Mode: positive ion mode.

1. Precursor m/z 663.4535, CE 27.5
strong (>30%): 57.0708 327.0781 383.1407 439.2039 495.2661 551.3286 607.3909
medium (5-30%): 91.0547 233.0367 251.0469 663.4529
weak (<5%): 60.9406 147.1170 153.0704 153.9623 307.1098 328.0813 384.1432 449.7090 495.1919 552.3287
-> Candidate ion formulas, none certain: C42H64O4P+ 0.59. If right, neutral C42H63O4P, [M+H]+. Assuming C42H64O4P+: fragments: 607.3909 C38H56O4P+, 551.3286 C34H48O4P+, 495.2661 C30H40O4P+, 439.2039 C26H32O4P+, 383.1407 C22H24O4P+, 327.0781 C18H16O4P+, 251.0469 C12H12O4P+, 233.0367 C12H10O3P+, 147.1170 C11H15+, 91.0547 C7H7+, 57.0708 C4H9+. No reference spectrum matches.

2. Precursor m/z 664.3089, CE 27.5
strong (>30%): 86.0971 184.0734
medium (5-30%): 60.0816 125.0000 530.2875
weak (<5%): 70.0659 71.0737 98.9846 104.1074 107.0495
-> By mass alone: 86.0971 C5H12N+. Candidate ion formulas, none certain: C35H47NNaO10+ 0.45. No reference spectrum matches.

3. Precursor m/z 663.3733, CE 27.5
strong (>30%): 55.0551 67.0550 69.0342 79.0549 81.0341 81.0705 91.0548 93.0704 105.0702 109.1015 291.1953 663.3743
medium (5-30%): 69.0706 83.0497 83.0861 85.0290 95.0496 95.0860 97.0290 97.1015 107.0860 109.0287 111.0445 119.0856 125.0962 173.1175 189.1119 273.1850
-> Tentative composition C36H55O11+. Estimated probability 0.85.
Annotated peaks: m/z 55.0551 C4H7+; m/z 67.0550 C5H7+; m/z 69.0342 C4H5O+; m/z 69.0706 C5H9+; m/z 79.0549 C6H7+; m/z 81.0341 C5H5O+; m/z 81.0705 C6H9+; m/z 83.0497 C5H7O+; m/z 83.0861 C6H11+; m/z 85.0290 C4H5O2+; m/z 91.0548 C7H7+; m/z 93.0704 C7H9+; m/z 95.0496 C6H7O+; m/z 95.0860 C7H11+; m/z 97.0290 C5H5O2+; m/z 97.1015 C7H13+; m/z 105.0702 C8H9+; m/z 107.0860 C8H11+; m/z 109.0287 C6H5O2+; m/z 109.1015 C8H13+; m/z 111.0445 C6H7O2+; m/z 119.0856 C9H11+; m/z 125.0962 C8H13O+; m/z 173.1175 C9H17O3+; m/z 189.1119 C9H17O4+; m/z 273.1850 C18H25O2+; m/z 663.3743 C36H55O11+ (precursor)

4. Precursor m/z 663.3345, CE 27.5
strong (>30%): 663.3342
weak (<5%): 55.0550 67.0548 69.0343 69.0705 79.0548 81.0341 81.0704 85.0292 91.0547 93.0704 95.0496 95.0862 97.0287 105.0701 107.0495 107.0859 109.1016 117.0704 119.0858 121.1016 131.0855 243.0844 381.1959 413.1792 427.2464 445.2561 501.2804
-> By mass alone: 131.0855 C10H11+, 121.1016 C9H13+, 119.0858 C9H11+, 117.0704 C9H9+, 109.1016 C8H13+, 107.0859 C8H11+, 107.0495 C7H7O+, 105.0701 C8H9+, 97.0287 C5H5O2+, 95.0862 C7H11+, 95.0496 C6H7O+, 93.0704 C7H9+, 91.0547 C7H7+, 81.0704 C6H9+, 81.0341 C5H5O+, 79.0548 C6H7+, 69.0705 C5H9+, 67.0548 C5H7+. Possible markers: 91.0547 (benzyl or tropylium). No confident formula. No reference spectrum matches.

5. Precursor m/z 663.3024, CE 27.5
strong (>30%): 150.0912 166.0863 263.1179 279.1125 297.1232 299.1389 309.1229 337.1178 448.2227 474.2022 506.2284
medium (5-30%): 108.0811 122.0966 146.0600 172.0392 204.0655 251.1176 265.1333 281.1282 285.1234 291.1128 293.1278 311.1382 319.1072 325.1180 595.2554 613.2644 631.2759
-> C35H43N4O9+; most likely C35H42N4O9 as [M+H]+. No structure assigned. Likely class: Tetrapyrroles and derivatives. Estimated probability 0.96.
Chance of each structure for C35H42N4O9 [M+H]+: CCc1c(Cc2[nH]c3c(c2C)C(=O)C(C(=O)OC)C3c2[nH]c(CC3NC(=O)C(C(O)CO)=C3C)c(C)c2CCC(=O)O)[nH]c(C=O)c1C (in silico) (0.06); COC(=O)C1C(=O)c2c([nH]c(Cc3[nH]c(C=O)c(C)c3CCO)c2C)C1c1[nH]c(CC2NC(=O)C(CCO)=C2C)c(C)c1CCC(=O)O (in silico) (0.05); CC(=O)CCc1c(C2c3[nH]c(Cc4[nH]c(C=O)c(C)c4CCO)c(C)c3C(=O)C2C(=O)O)[nH]c(CC2NC(=O)C(C(O)CO)=C2C)c1C (0.03); none of these (0.86)
Annotated peaks: m/z 108.0811 C7H10N+; m/z 122.0966 C8H12N+; m/z 146.0600 C9H8NO+; m/z 150.0912 C9H12NO+; m/z 166.0863 C9H12NO2+; m/z 172.0392 C10H6NO2+; m/z 204.0655 C11H10NO3+; m/z 251.1176 C16H15N2O+; m/z 263.1179 C17H15N2O+; m/z 285.1234 C16H17N2O3+; m/z 291.1128 C18H15N2O2+; m/z 299.1389 C17H19N2O3+; m/z 311.1382 C15H21NO6+•; m/z 448.2227 C23H32N2O7+•; m/z 474.2022 C27H28N3O5+; m/z 506.2284 C28H32N3O6+; m/z 595.2554 C34H35N4O6+ (loss of CH8O3); m/z 631.2759 C34H39N4O8+ (loss of CH4O)

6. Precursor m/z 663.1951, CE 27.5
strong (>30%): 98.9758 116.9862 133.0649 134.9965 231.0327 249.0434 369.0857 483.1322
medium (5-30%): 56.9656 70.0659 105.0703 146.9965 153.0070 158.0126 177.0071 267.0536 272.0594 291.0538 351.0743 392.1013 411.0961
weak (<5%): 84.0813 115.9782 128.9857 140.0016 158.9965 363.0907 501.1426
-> Precursor loses C6H12O6 to 483.1322. By mass alone: 105.0703 C8H9+. No confident formula. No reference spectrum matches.

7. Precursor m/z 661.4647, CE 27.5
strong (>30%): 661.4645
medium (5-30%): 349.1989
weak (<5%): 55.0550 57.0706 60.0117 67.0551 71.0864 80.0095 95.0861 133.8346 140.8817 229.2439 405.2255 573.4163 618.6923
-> C37H66NaO8+; most likely C37H66O8 as [M+Na]+. No structure assigned. Likely class: Fatty Acyls. Estimated probability 0.92.
Chance of each structure for C37H66O8 [M+Na]+: CCCCCCCCCCCCCCCC(=O)OCC(O)COC(=O)CC=CCC1C(O)CC(O)C1C=CC(O)CCCCC (0.07); CCCCCC(O)C=CC1C(O)CC(O)C1CC=CCC(=O)OCC(O)COC(=O)CCCCCCCCCCCCC(C)C (0.06); none of these (0.87)
Annotated peaks: m/z 55.0550 C4H7+; m/z 57.0706 C4H9+; m/z 67.0551 C5H7+; m/z 71.0864 C5H11+; m/z 95.0861 C7H11+; m/z 349.1989 C18H30NaO5+; m/z 405.2255 C21H34NaO6+; m/z 573.4163 C35H57O6+ (loss of C2H9NaO2); m/z 661.4645 C37H66NaO8+ (precursor)

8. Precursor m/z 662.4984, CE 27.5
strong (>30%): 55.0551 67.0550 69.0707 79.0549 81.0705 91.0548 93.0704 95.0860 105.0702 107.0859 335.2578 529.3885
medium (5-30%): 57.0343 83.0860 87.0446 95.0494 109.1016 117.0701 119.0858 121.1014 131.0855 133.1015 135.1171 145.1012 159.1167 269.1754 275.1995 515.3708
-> Tentative composition C39H68NO7+. Estimated probability 0.59.
Annotated peaks: m/z 55.0551 C4H7+; m/z 57.0343 C3H5O+; m/z 67.0550 C5H7+; m/z 69.0707 C5H9+; m/z 79.0549 C6H7+; m/z 81.0705 C6H9+; m/z 83.0860 C6H11+; m/z 87.0446 C4H7O2+; m/z 91.0548 C7H7+; m/z 93.0704 C7H9+; m/z 95.0494 C6H7O+; m/z 95.0860 C7H11+; m/z 105.0702 C8H9+; m/z 107.0859 C8H11+; m/z 109.1016 C8H13+; m/z 117.0701 C9H9+; m/z 119.0858 C9H11+; m/z 121.1014 C9H13+; m/z 131.0855 C10H11+; m/z 133.1015 C10H13+; m/z 135.1171 C10H15+; m/z 145.1012 C11H13+; m/z 159.1167 C12H15+; m/z 269.1754 C15H25O4+; m/z 529.3885 C33H53O5+

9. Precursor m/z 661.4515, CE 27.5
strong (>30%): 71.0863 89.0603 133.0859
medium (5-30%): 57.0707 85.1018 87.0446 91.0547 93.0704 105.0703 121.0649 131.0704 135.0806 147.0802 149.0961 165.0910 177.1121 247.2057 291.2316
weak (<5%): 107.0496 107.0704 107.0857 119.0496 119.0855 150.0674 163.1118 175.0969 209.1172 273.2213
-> Tentatively CCCCCCCCCc1ccc(OCCOCCOCCOCCOCCOCCOCCOCCOCCOCCO)cc1 or a related isomer (C35H64O11, [M+H]+). Likely class: Phenol ethers. Estimated probability 0.52.
Chance of each structure for C35H64O11 [M+H]+: CCCCCCCCCc1ccc(OCCOCCOCCOCCOCCOCCOCCOCCOCCOCCO)cc1 (0.41); CCCCCCCCCc1ccccc1OCCOCCOCCOCCOCCOCCOCCOCCOCCOCCO (0.04); none of these (0.55)
Annotated peaks: m/z 57.0707 C4H9+; m/z 71.0863 C5H11+; m/z 85.1018 C6H13+; m/z 87.0446 C4H7O2+; m/z 89.0603 C4H9O2+; m/z 91.0547 C7H7+; m/z 93.0704 C7H9+; m/z 105.0703 C8H9+; m/z 107.0704 C4H11O3+; m/z 119.0855 C9H11+; m/z 121.0649 C8H9O+; m/z 131.0704 C6H11O3+; m/z 133.0859 C6H13O3+; m/z 135.0806 C9H11O+; m/z 147.0802 C10H11O+; m/z 149.0961 C10H13O+; m/z 163.1118 C11H15O+; m/z 165.0910 C10H13O2+; m/z 177.1121 C8H17O4+; m/z 209.1172 C12H17O3+; m/z 247.2057 C17H27O+

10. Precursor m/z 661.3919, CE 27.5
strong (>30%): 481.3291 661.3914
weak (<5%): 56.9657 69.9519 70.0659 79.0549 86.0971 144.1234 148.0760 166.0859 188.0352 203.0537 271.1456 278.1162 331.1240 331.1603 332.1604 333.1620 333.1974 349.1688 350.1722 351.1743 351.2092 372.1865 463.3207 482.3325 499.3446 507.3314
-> C35H58NaO10+; most likely C35H58O10 as [M+Na]+. No structure assigned. Estimated probability 0.74.
Annotated peaks: m/z 351.1743 C26H23O+; m/z 481.3291 C29H46NaO4+; m/z 661.3914 C35H58NaO10+ (precursor)

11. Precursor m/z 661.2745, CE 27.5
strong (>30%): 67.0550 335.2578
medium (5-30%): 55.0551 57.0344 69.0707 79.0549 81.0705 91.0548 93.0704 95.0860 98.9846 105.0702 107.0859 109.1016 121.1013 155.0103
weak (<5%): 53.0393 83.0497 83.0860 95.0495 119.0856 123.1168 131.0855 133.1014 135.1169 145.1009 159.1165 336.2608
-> By mass alone: 121.1013 C9H13+, 109.1016 C8H13+, 107.0859 C8H11+, 105.0702 C8H9+, 95.0860 C7H11+, 93.0704 C7H9+, 91.0548 C7H7+, 81.0705 C6H9+, 79.0549 C6H7+. No confident formula. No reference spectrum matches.

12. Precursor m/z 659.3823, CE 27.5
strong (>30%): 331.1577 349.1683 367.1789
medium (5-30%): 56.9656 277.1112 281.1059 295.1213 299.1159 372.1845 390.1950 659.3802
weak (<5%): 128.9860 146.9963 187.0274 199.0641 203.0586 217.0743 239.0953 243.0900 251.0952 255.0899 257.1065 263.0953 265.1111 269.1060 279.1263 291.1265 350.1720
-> Candidate ion formulas, none certain: C36H56N2O7P+ 0.31. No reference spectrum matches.

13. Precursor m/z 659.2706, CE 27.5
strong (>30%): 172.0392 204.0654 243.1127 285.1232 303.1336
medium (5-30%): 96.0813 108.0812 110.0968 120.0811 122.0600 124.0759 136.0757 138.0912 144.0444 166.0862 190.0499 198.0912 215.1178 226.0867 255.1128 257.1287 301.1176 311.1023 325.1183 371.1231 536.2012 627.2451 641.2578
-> C35H39N4O9+; most likely C35H38N4O9 as [M+H]+. No structure assigned. Likely class: Tetrapyrroles and derivatives. Estimated probability 0.85.
Chance of each structure for C35H38N4O9 [M+H]+: COC(=O)C1C(=O)c2c([nH]c(Cc3[nH]c(C=O)c(C)c3CCO)c2C)C1c1[nH]c(C=C2NC(=O)C(C3CO3)=C2C)c(C)c1CCC(=O)O (in silico) (0.20); none of these (0.80)
Annotated peaks: m/z 96.0813 C6H10N+; m/z 108.0812 C7H10N+; m/z 110.0968 C7H12N+; m/z 120.0811 C8H10N+; m/z 122.0600 C7H8NO+; m/z 124.0759 C7H10NO+; m/z 136.0757 C8H10NO+; m/z 138.0912 C8H12NO+; m/z 144.0444 C9H6NO+; m/z 166.0862 C9H12NO2+; m/z 172.0392 C10H6NO2+; m/z 190.0499 C10H8NO3+; m/z 198.0912 C13H12NO+; m/z 204.0654 C11H10NO3+; m/z 215.1178 C13H15N2O+; m/z 226.0867 C14H12NO2+; m/z 243.1127 C14H15N2O2+; m/z 255.1128 C15H15N2O2+; m/z 257.1287 C15H17N2O2+; m/z 285.1232 C16H17N2O3+; m/z 325.1183 C18H17N2O4+; m/z 371.1231 C16H21NO9+•; m/z 627.2451 C34H35N4O8+ (loss of CH4O)

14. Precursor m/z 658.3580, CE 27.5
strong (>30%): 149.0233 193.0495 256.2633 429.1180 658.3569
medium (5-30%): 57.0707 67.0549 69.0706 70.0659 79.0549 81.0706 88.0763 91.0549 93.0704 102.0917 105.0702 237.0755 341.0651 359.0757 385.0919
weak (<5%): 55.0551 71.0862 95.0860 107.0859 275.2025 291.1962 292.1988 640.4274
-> By mass alone: 149.0233 C8H5O3+, 107.0859 C8H11+, 105.0702 C8H9+, 102.0917 C5H12NO+, 95.0860 C7H11+, 93.0704 C7H9+, 91.0549 C7H7+, 88.0763 C4H10NO+, 81.0706 C6H9+, 79.0549 C6H7+, 71.0862 C5H11+. Possible markers: 149.0233 (phthalate). No confident formula. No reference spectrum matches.

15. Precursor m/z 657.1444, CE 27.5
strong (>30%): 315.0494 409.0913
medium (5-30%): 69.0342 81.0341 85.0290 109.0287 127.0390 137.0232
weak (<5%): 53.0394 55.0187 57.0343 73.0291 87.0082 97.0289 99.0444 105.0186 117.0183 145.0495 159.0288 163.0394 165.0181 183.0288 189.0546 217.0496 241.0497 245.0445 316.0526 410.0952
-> C31H29O16+; most likely C31H28O16 as [M+H]+. No structure assigned.

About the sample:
Species named by the depositors: Cucurbita moschata
Instrument: Q Exactive
Dataset: Reference metabolome of Cucurbita moschata, several tissues, redundant spectra removed
